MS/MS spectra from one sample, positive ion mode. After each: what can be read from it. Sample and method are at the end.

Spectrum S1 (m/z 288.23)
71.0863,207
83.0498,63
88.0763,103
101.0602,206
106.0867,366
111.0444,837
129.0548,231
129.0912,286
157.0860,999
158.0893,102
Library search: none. No formula scored well. Small ions: 129.0912 C7H13O2+, 129.0548 C6H9O3+, 106.0867 C4H12NO2+, 101.0602 C5H9O2+, 88.0763 C4H10NO+, 83.0498 C5H7O+, 71.0863 C5H11+. RT 23.2 min.

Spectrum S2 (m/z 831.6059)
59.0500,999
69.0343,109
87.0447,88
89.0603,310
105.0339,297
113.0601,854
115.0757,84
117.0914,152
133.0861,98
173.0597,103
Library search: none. No formula scored well. Small ions: 117.0914 C6H13O2+, 115.0757 C6H11O2+, 113.0601 C6H9O2+, 89.0603 C4H9O2+, 87.0447 C4H7O2+, 69.0343 C4H5O+, 59.0500 C3H7O+. RT 23.2 min.

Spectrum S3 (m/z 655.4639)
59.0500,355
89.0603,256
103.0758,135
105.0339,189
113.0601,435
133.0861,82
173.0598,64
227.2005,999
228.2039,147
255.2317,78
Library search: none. No formula scored well. Small ions: 113.0601 C6H9O2+, 103.0758 C5H11O2+, 89.0603 C4H9O2+, 59.0500 C3H7O+. RT 23.2 min.

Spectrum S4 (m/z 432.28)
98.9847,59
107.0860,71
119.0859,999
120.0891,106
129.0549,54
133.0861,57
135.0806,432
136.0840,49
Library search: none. No formula scored well. Small ions: 129.0549 C6H9O3+, 119.0859 C9H11+, 107.0860 C8H11+. RT 23.2 min.

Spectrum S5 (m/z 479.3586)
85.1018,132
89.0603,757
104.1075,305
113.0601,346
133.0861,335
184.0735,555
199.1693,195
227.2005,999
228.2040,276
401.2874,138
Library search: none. No formula scored well. Small ions: 113.0601 C6H9O2+, 104.1075 C5H14NO+, 89.0603 C4H9O2+, 85.1018 C6H13+. RT 23.2 min.

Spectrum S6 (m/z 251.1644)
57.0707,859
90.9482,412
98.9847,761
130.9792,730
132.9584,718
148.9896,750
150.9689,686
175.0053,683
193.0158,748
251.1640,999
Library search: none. No formula scored well. RT 23.2 min.

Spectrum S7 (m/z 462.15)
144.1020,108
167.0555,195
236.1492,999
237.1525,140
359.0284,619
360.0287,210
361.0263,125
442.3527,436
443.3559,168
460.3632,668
Likely siloxane background ion. RT 23.2 min.

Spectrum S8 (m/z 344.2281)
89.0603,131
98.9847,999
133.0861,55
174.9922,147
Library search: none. No formula scored well. Small ions: 89.0603 C4H9O2+. RT 23.2 min.

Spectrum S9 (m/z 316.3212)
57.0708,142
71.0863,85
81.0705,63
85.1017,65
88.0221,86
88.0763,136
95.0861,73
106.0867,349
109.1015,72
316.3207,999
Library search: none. No formula scored well. Small ions: 109.1015 C8H13+, 106.0867 C4H12NO2+, 95.0861 C7H11+, 88.0763 C4H10NO+, 85.1017 C6H13+, 81.0705 C6H9+, 71.0863 C5H11+. RT 23.3 min.

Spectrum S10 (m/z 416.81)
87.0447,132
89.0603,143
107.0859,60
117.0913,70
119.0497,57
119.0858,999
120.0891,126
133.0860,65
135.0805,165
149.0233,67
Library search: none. No formula scored well. Small ions: 119.0858 C9H11+, 117.0913 C6H13O2+, 107.0859 C8H11+, 89.0603 C4H9O2+, 87.0447 C4H7O2+. RT 23.3 min.

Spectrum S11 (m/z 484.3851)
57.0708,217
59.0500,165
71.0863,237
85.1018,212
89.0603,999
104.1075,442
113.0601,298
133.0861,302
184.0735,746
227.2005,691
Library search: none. No formula scored well. Small ions: 113.0601 C6H9O2+, 104.1075 C5H14NO+, 89.0603 C4H9O2+, 85.1018 C6H13+, 71.0863 C5H11+. RT 23.3 min.

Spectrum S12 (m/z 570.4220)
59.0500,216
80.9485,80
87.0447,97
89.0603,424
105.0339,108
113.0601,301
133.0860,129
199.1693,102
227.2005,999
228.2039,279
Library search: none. No formula scored well. Small ions: 113.0601 C6H9O2+, 89.0603 C4H9O2+, 87.0447 C4H7O2+, 59.0500 C3H7O+. RT 23.3 min.

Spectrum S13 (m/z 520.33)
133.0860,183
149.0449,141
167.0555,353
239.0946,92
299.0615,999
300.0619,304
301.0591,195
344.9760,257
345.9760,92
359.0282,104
Likely siloxane background ion. RT 23.3 min.

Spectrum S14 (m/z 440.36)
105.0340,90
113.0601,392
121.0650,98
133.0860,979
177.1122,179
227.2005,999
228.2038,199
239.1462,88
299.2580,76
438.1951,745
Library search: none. No formula scored well. Small ions: 121.0650 C8H9O+, 113.0601 C6H9O2+. RT 23.3 min.

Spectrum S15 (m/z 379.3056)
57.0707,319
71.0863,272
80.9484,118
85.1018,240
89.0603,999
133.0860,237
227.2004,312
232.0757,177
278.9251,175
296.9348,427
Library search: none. No formula scored well. Small ions: 89.0603 C4H9O2+, 85.1018 C6H13+, 71.0863 C5H11+, 57.0707 C4H9+. RT 23.3 min.

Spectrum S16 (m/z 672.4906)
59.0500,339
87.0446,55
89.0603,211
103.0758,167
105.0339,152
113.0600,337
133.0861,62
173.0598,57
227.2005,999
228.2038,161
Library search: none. No formula scored well. Small ions: 113.0600 C6H9O2+, 103.0758 C5H11O2+, 89.0603 C4H9O2+, 87.0446 C4H7O2+, 59.0500 C3H7O+. RT 23.3 min.

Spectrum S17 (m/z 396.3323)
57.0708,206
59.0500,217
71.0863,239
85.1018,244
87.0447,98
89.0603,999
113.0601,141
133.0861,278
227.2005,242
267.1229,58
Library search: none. No formula scored well. Small ions: 113.0601 C6H9O2+, 89.0603 C4H9O2+, 87.0447 C4H7O2+, 85.1018 C6H13+, 71.0863 C5H11+, 59.0500 C3H7O+. RT 23.3 min.

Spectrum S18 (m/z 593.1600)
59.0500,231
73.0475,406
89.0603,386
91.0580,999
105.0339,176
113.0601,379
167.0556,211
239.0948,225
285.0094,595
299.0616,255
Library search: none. No formula scored well. Small ions: 113.0601 C6H9O2+, 89.0603 C4H9O2+, 59.0500 C3H7O+. RT 23.3 min.

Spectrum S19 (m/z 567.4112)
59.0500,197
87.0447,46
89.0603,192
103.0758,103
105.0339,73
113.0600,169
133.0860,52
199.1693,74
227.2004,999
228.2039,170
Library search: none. No formula scored well. Small ions: 113.0600 C6H9O2+, 103.0758 C5H11O2+, 89.0603 C4H9O2+, 59.0500 C3H7O+. RT 23.3 min.

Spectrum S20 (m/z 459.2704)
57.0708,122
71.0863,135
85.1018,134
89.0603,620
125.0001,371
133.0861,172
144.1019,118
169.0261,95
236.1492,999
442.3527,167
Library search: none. No formula scored well. Small ions: 89.0603 C4H9O2+, 85.1018 C6H13+, 71.0863 C5H11+. RT 23.3 min.

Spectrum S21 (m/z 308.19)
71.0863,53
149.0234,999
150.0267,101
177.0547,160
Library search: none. No formula scored well. Small ions: 71.0863 C5H11+. RT 23.3 min.

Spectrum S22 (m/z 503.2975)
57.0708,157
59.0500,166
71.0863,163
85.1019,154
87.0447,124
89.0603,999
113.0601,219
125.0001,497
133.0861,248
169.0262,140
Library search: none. No formula scored well. Small ions: 113.0601 C6H9O2+, 89.0603 C4H9O2+, 87.0447 C4H7O2+, 85.1019 C6H13+, 71.0863 C5H11+, 59.0500 C3H7O+. RT 23.3 min.

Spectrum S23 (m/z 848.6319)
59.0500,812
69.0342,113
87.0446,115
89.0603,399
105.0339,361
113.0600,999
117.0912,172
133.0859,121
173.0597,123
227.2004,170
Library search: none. No formula scored well. Small ions: 117.0912 C6H13O2+, 113.0600 C6H9O2+, 89.0603 C4H9O2+, 87.0446 C4H7O2+, 69.0342 C4H5O+, 59.0500 C3H7O+. RT 23.3 min.

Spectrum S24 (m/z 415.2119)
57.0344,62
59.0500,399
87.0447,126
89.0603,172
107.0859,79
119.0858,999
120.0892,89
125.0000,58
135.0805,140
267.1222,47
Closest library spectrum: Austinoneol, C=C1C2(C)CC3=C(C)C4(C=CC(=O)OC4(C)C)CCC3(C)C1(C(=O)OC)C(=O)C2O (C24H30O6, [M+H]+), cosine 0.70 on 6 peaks; too weak to name it. No formula scored well. Small ions: 119.0858 C9H11+, 107.0859 C8H11+, 89.0603 C4H9O2+, 87.0447 C4H7O2+, 59.0500 C3H7O+. RT 23.3 min.

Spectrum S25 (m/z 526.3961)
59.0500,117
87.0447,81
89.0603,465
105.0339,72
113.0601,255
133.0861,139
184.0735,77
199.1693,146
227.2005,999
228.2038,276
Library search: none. No formula scored well. Small ions: 113.0601 C6H9O2+, 89.0603 C4H9O2+, 87.0447 C4H7O2+, 59.0500 C3H7O+. RT 23.4 min.

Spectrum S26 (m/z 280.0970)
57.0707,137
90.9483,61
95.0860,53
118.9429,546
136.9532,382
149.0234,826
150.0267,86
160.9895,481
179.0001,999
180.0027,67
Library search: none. No formula scored well. Small ions: 95.0860 C7H11+, 57.0707 C4H9+. RT 23.4 min.

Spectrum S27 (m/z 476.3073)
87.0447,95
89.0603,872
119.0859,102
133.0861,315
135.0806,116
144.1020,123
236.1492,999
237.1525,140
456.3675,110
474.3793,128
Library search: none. No formula scored well. Small ions: 135.0806 C9H11O+, 119.0859 C9H11+, 89.0603 C4H9O2+, 87.0447 C4H7O2+. RT 23.4 min.

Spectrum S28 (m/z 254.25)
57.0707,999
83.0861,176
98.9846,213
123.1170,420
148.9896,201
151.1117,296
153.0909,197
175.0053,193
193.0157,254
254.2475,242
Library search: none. No formula scored well. Small ions: 123.1170 C9H15+, 83.0861 C6H11+, 57.0707 C4H9+. RT 23.4 min.

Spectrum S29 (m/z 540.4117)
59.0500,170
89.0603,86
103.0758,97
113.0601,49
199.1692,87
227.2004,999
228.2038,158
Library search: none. No formula scored well. Small ions: 103.0758 C5H11O2+, 89.0603 C4H9O2+, 59.0500 C3H7O+. RT 23.4 min.

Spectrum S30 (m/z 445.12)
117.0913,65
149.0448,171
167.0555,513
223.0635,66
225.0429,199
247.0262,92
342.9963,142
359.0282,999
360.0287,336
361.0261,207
Likely siloxane background ion. RT 23.4 min.

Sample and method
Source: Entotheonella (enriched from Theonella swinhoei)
MS platform: Q Exactive
Study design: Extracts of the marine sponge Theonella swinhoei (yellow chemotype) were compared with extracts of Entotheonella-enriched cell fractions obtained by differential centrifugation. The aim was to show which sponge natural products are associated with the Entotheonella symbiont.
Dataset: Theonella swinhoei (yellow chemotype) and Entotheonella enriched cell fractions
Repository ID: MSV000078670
